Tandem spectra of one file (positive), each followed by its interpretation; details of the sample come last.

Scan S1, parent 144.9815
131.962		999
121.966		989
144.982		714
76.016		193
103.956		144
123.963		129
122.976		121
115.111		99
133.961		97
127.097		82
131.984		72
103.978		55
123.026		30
Reads as inorganic or metal-containing ion. Confidence 0.80. RT 9.2 min.

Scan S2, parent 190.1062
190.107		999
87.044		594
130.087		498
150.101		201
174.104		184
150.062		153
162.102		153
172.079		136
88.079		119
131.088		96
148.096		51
The ion is C8H16NO4+. This scan alone may not settle the call. Confidence 0.95. RT 9.2 min.
Peak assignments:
m/z 190.107 C8H16NO4+ precursor
m/z 148.096 C6H14NO3+ loss of C2H2O
m/z 130.087 C6H12NO2+ loss of C2H4O2
m/z 87.044 C4H7O2+

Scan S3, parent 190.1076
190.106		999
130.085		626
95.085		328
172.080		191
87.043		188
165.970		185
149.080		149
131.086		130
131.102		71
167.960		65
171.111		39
Best ion formula, uncertain: C8H16NO4+. RT 9.3 min.

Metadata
Listed for the study as a whole: Homo sapiens, environmental samples
Instrument: maXis
Preparation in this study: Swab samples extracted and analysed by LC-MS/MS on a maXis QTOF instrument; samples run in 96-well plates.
This injection: material: house floor surface
Title: Amazon skin and environmental samples
Tags: Amazon, skin, environment
MassIVE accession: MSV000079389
